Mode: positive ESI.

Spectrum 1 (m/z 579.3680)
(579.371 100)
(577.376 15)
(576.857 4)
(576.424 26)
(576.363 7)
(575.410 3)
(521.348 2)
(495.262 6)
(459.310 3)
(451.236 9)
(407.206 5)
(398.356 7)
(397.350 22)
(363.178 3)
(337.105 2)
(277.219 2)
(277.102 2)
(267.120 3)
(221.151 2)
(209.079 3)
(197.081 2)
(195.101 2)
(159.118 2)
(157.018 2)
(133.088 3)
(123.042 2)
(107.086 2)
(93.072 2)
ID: By mass alone: 107.086 C8H11+, 93.072 C7H9+. No formula scored well. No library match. Eluted at 7.6 min.

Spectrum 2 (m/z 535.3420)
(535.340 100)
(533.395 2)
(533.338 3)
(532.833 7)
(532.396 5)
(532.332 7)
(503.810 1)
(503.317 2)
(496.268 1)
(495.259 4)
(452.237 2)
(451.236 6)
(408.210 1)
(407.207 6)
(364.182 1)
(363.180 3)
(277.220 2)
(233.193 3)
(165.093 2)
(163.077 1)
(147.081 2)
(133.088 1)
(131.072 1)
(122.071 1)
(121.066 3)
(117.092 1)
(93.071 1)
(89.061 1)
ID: Losses from the precursor: CH4O to 503.317. By mass alone: 93.071 C7H9+, 89.061 C4H9O2+. No formula scored well. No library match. Eluted at 7.6 min.

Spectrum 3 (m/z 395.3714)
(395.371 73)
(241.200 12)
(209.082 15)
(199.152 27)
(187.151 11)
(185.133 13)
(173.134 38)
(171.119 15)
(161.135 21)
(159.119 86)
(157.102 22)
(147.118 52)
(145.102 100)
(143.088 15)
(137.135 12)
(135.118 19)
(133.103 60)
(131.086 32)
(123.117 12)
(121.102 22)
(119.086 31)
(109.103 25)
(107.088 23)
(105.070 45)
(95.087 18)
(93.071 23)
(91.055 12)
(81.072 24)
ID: C29H47+; most likely C29H50O2 as [M+H-2H2O]+. No structure assigned. Likely class: Steroids and steroid derivatives. Estimated probability 0.89. Eluted at 7.7 min.
Peaks:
- 91.055 C7H7+
- 93.071 C7H9+
- 95.087 C7H11+
- 105.070 C8H9+
- 109.103 C8H13+
- 119.086 C9H11+
- 121.102 C9H13+
- 123.117 C9H15+
- 131.086 C10H11+
- 133.103 C10H13+
- 135.118 C10H15+
- 145.102 C11H13+
- 147.118 C11H15+
- 157.102 C12H13+
- 159.119 C12H15+
- 173.134 C13H17+
- 185.133 C14H17+
- 395.371 precursor

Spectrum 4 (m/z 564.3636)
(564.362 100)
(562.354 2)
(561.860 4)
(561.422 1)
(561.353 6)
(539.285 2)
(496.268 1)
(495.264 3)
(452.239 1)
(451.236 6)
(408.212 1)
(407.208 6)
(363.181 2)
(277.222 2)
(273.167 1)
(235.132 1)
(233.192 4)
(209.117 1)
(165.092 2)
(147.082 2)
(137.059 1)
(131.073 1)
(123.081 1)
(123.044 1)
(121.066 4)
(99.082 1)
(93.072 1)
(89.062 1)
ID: By mass alone: 99.082 C6H11O+, 89.062 C4H9O2+. No formula scored well. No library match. Eluted at 7.8 min.

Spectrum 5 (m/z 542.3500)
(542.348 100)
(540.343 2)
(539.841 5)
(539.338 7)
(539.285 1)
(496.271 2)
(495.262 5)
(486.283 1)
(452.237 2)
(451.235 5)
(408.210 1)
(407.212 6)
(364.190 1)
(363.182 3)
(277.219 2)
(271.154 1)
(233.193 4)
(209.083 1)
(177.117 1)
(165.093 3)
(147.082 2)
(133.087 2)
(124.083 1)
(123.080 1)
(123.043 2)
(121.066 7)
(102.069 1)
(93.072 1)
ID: Losses from the precursor: C4H8 to 486.283. No formula scored well. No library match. Eluted at 7.8 min.

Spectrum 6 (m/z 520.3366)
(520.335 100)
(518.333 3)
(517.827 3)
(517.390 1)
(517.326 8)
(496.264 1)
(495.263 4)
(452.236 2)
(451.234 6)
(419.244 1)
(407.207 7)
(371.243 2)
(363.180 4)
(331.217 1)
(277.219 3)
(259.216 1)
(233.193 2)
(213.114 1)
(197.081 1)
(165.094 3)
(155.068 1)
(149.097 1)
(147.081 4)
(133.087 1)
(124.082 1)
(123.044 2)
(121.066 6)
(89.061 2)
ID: By mass alone: 89.061 C4H9O2+. No formula scored well. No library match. Eluted at 7.9 min.

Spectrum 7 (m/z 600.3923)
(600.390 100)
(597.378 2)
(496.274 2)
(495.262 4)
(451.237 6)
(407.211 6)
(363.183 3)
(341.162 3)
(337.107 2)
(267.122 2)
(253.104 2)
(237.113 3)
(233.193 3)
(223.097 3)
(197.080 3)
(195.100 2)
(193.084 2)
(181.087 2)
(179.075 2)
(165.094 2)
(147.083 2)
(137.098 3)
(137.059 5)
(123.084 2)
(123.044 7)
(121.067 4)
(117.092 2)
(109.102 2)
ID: By mass alone: 109.102 C8H13+. No formula scored well. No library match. Eluted at 8.2 min.

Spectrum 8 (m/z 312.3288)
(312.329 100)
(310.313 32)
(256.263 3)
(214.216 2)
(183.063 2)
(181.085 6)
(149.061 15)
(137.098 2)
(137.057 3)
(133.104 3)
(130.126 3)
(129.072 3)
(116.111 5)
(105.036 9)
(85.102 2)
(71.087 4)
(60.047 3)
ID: Tentative composition C20H42NO+. A better scan would help confirm this. Eluted at 8.9 min.

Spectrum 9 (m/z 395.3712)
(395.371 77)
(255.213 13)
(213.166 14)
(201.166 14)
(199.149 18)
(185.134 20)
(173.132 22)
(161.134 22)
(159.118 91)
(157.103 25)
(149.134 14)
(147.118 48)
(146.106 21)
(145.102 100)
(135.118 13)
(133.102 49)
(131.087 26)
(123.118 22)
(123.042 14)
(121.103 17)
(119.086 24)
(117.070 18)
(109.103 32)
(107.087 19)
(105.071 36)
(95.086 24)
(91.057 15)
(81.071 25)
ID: C29H47+; most likely C29H50O2 as [M+H-2H2O]+. No structure assigned. Likely class: Steroids and steroid derivatives. Estimated probability 0.88. Eluted at 9.2 min.
Peaks:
- 81.071 C6H9+
- 95.086 C7H11+
- 105.071 C8H9+
- 107.087 C8H11+
- 109.103 C8H13+
- 117.070 C9H9+
- 119.086 C9H11+
- 123.118 C9H15+
- 131.087 C10H11+
- 133.102 C10H13+
- 135.118 C10H15+
- 145.102 C11H13+
- 147.118 C11H15+
- 149.134 C11H17+
- 157.103 C12H13+
- 159.118 C12H15+
- 161.134 C12H17+
- 173.132 C13H17+
- 185.134 C14H17+
- 199.149 C15H19+ (loss of C14H28)
- 201.166 C15H21+ (loss of C14H26)
- 213.166 C16H21+ (loss of C13H26)
- 255.213 C19H27+ (loss of C10H20)
- 395.371 precursor

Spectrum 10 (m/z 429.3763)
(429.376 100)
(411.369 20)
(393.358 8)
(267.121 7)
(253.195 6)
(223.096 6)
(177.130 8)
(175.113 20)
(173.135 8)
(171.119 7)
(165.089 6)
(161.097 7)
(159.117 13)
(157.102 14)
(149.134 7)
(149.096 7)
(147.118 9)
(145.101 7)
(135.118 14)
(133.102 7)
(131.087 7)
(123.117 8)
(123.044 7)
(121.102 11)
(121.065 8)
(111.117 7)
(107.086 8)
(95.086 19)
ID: Tentative composition C29H49O2+. Estimated probability 0.77. Eluted at 9.3 min.
Peaks:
- 95.086 C7H11+
- 107.086 C8H11+
- 111.117 C8H15+
- 121.065 C8H9O+
- 121.102 C9H13+
- 123.044 C7H7O2+
- 123.117 C9H15+
- 131.087 C10H11+
- 133.102 C10H13+
- 135.118 C10H15+
- 145.101 C11H13+
- 147.118 C11H15+
- 149.096 C10H13O+
- 149.134 C11H17+
- 157.102 C12H13+
- 159.117 C12H15+
- 161.097 C11H13O+
- 175.113 C12H15O+
- 177.130 C12H17O+
- 429.376 precursor

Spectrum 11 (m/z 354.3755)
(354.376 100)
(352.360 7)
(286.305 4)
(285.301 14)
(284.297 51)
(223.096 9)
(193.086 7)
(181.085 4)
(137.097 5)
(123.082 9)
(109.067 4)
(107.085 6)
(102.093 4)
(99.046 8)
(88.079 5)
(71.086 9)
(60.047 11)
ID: Likely amylamine-C18:0, CCCCCCCCCCCCCCCCCC(=O)NCCCCC or a close isomer (C23H47NO, [M+H]+). Eluted at 9.5 min.

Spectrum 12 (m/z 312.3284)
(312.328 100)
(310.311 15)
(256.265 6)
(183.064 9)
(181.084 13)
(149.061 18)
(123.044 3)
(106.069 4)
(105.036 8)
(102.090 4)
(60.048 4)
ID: Tentative composition C20H42NO+. Eluted at 9.5 min.

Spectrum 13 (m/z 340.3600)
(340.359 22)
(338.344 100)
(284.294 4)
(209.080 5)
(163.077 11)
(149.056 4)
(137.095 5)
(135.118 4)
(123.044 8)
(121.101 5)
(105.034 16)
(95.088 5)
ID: Ion formula C22H46NO+; adduct and structure open. Eluted at 9.6 min.

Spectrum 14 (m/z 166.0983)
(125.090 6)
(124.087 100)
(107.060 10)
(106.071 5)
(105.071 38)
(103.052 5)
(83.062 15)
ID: Tentative composition C8H12N3O+. Estimated probability 0.63. Eluted at 9.9 min.
Peaks:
- 83.062 C4H7N2+ (loss of C4H5NO)
- 107.060 C6H7N2+ (loss of C2H5NO)
- 124.087 C6H10N3+ (loss of C2H2O)

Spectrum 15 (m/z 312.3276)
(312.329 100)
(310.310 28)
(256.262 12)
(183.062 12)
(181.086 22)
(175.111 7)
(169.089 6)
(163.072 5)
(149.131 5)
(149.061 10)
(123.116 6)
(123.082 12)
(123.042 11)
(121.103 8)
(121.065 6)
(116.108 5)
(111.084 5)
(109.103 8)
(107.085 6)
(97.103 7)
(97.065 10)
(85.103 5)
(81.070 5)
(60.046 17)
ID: C20H42NO+; most likely C20H41NO as [M+H]+. No structure assigned. Eluted at 10.0 min.

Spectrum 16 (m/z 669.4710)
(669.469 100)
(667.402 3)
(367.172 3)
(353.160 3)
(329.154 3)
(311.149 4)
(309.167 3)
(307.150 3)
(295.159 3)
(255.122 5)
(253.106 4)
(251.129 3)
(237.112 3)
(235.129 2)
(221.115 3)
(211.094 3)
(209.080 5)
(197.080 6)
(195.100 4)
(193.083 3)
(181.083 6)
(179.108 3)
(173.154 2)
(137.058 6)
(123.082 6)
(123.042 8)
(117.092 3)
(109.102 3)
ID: By mass alone: 123.082 C8H11O+, 109.102 C8H13+. Ranked ion formulas (unconfirmed): C39H66NaO7+ (score 0.09, explains 92%). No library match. Eluted at 10.0 min.

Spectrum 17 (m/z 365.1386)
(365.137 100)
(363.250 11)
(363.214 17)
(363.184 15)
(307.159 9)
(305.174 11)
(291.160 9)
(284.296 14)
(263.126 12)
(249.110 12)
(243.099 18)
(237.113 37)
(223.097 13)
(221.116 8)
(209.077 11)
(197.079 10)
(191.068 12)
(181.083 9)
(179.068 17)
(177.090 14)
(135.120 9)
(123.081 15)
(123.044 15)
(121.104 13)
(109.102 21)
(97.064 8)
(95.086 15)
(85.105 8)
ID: By mass alone: 109.102 C8H13+, 95.086 C7H11+. Ranked ion formulas (unconfirmed): C14H25N2O7S+ (score 0.09, explains 76%). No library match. Eluted at 10.0 min.

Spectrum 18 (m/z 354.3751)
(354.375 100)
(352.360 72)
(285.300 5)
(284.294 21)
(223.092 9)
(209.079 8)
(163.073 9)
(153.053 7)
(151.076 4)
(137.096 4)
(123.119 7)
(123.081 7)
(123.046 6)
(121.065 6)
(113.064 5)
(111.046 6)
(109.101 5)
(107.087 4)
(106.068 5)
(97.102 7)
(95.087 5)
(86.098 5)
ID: Ion formula C23H48NO+; adduct and structure open. Eluted at 10.0 min.

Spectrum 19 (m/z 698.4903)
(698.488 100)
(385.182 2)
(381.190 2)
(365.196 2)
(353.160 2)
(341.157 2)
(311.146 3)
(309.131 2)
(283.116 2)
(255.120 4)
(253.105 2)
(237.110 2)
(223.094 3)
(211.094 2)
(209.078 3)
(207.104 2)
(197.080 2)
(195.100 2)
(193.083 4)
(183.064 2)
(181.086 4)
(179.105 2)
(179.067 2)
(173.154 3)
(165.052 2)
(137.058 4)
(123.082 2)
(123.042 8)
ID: By mass alone: 123.082 C8H11O+. No formula scored well. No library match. Eluted at 10.1 min.

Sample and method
Species: Homo sapiens
MS platform: maXis
Preparation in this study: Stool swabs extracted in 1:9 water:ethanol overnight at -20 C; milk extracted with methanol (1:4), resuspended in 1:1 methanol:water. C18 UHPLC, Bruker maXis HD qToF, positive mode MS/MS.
This injection: material: milk feed; clinical group: preterm infant; method: C18 RP-UHPLC, positive mode, Bruker maXis
Project: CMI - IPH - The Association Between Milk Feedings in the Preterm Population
Tags: human, preterm infant, breastmilk, fecal, IPH
